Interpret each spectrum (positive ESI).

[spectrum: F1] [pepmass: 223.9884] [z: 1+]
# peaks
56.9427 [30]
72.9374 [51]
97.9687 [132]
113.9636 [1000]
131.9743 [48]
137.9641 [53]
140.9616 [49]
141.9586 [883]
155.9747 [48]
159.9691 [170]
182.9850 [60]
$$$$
Reads as inorganic or metal-containing ion. Observed at 8.2 min.

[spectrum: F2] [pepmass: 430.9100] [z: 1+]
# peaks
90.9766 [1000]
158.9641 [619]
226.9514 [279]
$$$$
Reads as inorganic or metal-containing ion. Observed at 8.2 min.

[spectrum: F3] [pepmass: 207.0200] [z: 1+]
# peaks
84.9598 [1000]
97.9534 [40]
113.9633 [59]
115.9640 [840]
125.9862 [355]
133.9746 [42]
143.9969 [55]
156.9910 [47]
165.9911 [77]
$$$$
Reads as inorganic or metal-containing ion. Observed at 8.2 min.

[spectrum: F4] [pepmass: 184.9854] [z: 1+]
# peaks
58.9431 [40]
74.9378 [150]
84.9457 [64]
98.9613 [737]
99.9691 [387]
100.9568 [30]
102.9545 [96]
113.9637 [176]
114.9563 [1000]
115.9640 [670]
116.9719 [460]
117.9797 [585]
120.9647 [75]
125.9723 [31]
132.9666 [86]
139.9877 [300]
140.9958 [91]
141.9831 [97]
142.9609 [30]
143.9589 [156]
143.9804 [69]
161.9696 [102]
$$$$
Reads as inorganic or metal-containing ion. Observed at 8.2 min.

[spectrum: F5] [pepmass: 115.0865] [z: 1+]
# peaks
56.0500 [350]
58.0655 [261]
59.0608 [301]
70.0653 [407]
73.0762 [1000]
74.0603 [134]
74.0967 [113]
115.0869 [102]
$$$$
Likely formula C5H10N2O ([M+H]+, ion C5H11N2O+). Observed at 7.7 min.
Fragment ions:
56.0500 = C3H6N+ (C2H5NO lost)
58.0655 = C3H8N+ (C2H3NO lost)
59.0608 = C2H7N2+ (C3H4O lost)
70.0653 = C4H8N+ (CH3NO lost)
73.0762 = C3H9N2+ (C2H2O lost)
74.0603 = C3H8NO+ (C2H3N lost)
115.0869 = precursor

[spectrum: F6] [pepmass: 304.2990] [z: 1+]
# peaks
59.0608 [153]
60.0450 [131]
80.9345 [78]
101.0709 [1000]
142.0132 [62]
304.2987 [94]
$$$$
The ion is C21H38N+. A better scan would help confirm this. Much of the strong signal is not assigned to this ion. Observed at 8.0 min.

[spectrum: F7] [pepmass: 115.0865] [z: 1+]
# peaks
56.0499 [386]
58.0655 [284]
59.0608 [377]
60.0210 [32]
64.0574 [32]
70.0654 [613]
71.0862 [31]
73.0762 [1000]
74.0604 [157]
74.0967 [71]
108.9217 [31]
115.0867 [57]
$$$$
Likely formula C5H10N2O ([M+H]+, ion C5H11N2O+). Observed at 8.1 min.
Fragment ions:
56.0499 = C3H6N+ (C2H5NO lost)
58.0655 = C3H8N+ (C2H3NO lost)
59.0608 = C2H7N2+ (C3H4O lost)
70.0654 = C4H8N+ (CH3NO lost)
73.0762 = C3H9N2+ (C2H2O lost)
74.0604 = C3H8NO+ (C2H3N lost)
115.0867 = precursor

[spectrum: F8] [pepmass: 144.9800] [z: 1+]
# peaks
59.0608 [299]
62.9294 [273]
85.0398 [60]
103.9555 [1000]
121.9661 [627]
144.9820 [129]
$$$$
Reads as inorganic or metal-containing ion. Observed at 7.8 min.

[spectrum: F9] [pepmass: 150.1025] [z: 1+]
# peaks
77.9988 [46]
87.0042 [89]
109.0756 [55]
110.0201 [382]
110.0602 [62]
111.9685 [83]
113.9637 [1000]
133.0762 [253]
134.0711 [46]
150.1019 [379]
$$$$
The ion is C8H12N3+. A better scan would help confirm this. Much of the strong signal is not assigned to this ion. Observed at 8.1 min.

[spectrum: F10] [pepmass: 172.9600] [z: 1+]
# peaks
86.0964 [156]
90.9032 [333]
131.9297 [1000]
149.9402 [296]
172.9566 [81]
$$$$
Reads as inorganic or metal-containing ion. Observed at 8.2 min.

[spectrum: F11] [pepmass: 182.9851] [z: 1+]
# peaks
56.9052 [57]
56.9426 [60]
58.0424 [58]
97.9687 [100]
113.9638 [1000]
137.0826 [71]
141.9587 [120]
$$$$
Reads as inorganic or metal-containing ion. Observed at 7.6 min.

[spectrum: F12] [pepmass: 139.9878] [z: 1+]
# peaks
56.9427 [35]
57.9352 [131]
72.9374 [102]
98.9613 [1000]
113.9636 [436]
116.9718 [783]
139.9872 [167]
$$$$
Reads as inorganic or metal-containing ion. Observed at 8.2 min.

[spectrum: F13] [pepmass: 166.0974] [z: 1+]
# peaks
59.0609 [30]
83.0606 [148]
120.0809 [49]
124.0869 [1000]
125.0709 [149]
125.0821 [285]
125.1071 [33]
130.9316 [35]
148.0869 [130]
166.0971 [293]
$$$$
Likely formula C8H11N3O ([M+H]+, ion C8H12N3O+). Observed at 7.8 min.
Chance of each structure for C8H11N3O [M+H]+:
N-(2,5-dimethylpyrimidin-4-yl)acetamide, CC(=O)Nc1nc(C)ncc1C (in silico), p=0.09
CC(=O)Nc1cnc(C)nc1C (in silico), p=0.04
CC(=O)Nc1nc(C)cnc1C (in silico), p=0.04
none of these, p=0.83
Fragment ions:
83.0606 = C4H7N2+ (C4H5NO lost)
124.0869 = C6H10N3+ (C2H2O lost)
125.0709 = C6H9N2O+ (C2H3N lost)
148.0869 = C8H10N3+ (H2O lost)
166.0971 = precursor

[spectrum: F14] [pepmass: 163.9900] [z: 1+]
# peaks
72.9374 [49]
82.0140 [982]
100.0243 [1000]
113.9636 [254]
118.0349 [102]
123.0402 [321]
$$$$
Reads as iron adduct ion (FeC5H6N3+). A better scan would help confirm this. Observed at 8.2 min.

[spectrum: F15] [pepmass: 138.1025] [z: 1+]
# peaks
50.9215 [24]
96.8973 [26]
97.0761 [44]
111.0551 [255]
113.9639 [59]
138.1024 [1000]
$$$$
Likely formula C7H11N3 ([M+H]+, ion C7H12N3+). Observed at 8.1 min.

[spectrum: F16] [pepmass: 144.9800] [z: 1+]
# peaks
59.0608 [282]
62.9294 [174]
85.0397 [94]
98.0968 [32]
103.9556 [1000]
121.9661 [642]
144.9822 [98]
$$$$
Reads as inorganic or metal-containing ion. Observed at 8.2 min.

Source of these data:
Source given for the study: environmental samples
Acquired on: Q Exactive
Preparation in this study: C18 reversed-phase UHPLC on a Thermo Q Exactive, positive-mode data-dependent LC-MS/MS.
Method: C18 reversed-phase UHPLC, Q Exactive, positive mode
Title: EMP 500 Metabolomics
